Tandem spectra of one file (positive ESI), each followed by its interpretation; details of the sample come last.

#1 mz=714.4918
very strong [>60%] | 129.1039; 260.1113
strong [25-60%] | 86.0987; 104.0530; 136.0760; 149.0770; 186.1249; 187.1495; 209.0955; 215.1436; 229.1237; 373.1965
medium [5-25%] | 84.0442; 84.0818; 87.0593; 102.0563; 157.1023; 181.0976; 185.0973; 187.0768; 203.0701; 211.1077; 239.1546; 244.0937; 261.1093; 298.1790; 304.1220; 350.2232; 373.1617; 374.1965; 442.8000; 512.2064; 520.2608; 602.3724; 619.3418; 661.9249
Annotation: Fragments with one fitting formula: 84.0818 C5H10N+, 84.0442 C4H6NO+. Formula: undetermined. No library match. Retention 279 s.

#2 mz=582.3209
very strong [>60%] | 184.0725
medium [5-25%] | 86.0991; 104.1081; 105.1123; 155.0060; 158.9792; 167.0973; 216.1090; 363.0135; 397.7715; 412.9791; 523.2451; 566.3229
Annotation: Ion formula probably C28H50NNaO8P+. Another ion of the same compound would help confirm this. (p = 0.86). Retention 337 s.
Annotated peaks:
104.1081 C5H14NO+
523.2451 C25H41NaO8P+ (C3H9N lost)

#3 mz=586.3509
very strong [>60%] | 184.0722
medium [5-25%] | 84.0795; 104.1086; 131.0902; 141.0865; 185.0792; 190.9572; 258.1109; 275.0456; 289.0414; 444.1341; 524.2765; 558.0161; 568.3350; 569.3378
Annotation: Probably PC 22:4, C30H52NO8P, as [M+H]+. (p = 0.75). Retention 345 s.
Annotated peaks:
84.0795 C5H10N+
185.0792 C9H13O4+
275.0456 C14H12O4P+
524.2765 C27H43NO7P+ (C3H10O lost)
568.3350 C30H51NO7P+ (H2O lost)

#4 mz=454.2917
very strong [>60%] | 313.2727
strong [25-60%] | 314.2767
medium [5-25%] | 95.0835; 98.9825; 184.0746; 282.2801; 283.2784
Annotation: Composition C21H45NO7P+; not identified further. A better scan would help confirm this. (p = 0.98). Retention 395 s.
Annotated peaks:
282.2801 C18H36NO+
313.2727 C19H37O3+

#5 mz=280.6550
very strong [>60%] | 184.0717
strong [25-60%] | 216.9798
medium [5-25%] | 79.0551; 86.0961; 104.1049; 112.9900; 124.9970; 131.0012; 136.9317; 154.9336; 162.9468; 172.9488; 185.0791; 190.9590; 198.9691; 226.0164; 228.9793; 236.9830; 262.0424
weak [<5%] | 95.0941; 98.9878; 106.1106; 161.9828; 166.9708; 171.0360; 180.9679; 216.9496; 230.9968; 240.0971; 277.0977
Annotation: Fragments with one fitting formula: 79.0551 C6H7+. Formula: undetermined. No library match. Retention 411 s.

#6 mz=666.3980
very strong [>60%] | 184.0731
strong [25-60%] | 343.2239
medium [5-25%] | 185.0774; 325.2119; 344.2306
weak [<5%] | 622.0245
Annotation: Tentatively the lipid PC 24:2;O3 (C32H60NO11P, [M+H]+). (p = 0.55). Retention 415 s.
Annotated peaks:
325.2119 C15H34O5P+

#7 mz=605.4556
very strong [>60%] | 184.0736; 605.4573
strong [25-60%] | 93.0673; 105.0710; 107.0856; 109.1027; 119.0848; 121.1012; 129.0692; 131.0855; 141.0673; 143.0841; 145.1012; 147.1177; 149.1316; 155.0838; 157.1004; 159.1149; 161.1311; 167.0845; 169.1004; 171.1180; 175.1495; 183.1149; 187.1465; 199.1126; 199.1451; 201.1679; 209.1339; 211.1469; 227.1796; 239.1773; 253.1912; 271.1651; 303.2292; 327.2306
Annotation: Fragments with one fitting formula: 147.1177 C11H15+, 145.1012 C11H13+, 131.0855 C10H11+, 121.1012 C9H13+, 107.0856 C8H11+. Formula: undetermined. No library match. Retention 421 s.

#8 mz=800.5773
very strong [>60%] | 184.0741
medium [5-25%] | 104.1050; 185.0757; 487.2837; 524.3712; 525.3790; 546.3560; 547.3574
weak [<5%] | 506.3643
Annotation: Probably PC 36:3;O, C44H82NO9P, as [M+H]+. (p = 0.77). Retention 442 s.
Annotated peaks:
487.2837 C25H44O7P+
524.3712 C26H55NO7P+
546.3560 C28H53NO7P+

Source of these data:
Source: Mus musculus
Instrument: maXis
Study design: Blood samples from antibiotic-treated mice were profiled by mass spectrometry.
Material: blood
Method: maXis qTOF
Data set: Antibiotic Mice blood 2.11.19
Accession: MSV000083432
